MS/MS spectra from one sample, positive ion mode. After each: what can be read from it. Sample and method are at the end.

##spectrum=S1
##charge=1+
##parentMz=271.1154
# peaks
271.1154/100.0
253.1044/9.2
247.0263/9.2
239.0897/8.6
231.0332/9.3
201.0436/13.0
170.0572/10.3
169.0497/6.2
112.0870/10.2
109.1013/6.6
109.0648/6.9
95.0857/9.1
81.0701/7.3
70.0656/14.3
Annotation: Precursor loses H2O to 253.1044, CH4O to 239.0897. Low-mass fragments fit 109.1013 C8H13+, 95.0857 C7H11+, 81.0701 C6H9+, 70.0656 C4H8N+. No formula scored well. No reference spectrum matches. Observed at 0.6 min.

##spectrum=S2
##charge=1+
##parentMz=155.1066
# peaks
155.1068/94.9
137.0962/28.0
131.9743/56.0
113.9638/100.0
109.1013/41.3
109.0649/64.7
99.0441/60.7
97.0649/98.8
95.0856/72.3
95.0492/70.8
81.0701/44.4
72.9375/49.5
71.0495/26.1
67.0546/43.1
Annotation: Likely formula C9H14O2 ([M+H]+, ion C9H15O2+). Observed at 0.6 min.
Peaks:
  155.1068: C9H15O2+ precursor
  137.0962: C9H13O+
  109.1013: C8H13+
  109.0649: C7H9O+
  99.0441: C5H7O2+
  97.0649: C6H9O+
  95.0856: C7H11+
  95.0492: C6H7O+
  81.0701: C6H9+
  71.0495: C4H7O+
  67.0546: C5H7+
Chance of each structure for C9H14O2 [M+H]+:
  4-methyloct-3-ene-2,7-dione, CC(=O)C=C(C)CCC(C)=O: 0.06
  3-methyloct-3-ene-2,7-dione, CC(=O)CCC=C(C)C(C)=O: 0.06
  other: 0.88

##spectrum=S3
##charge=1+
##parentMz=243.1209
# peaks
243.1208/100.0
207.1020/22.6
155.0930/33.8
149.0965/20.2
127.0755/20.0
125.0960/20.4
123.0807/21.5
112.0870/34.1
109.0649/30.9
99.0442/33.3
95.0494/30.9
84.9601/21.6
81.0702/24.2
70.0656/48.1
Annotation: Low-mass fragments fit 81.0702 C6H9+, 70.0656 C4H8N+. No formula scored well. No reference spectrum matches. Observed at 0.6 min.

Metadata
Source: Homo sapiens
MS platform: Q Exactive
Preparation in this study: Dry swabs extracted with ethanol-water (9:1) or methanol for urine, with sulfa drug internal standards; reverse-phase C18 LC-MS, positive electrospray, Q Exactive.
Method: C18 positive ESI, Q Exactive
Material: anal region
Extract: ethanol-water (9:1)
Clinical group: healthy
Dataset: Amerindians UrbanizationGradient
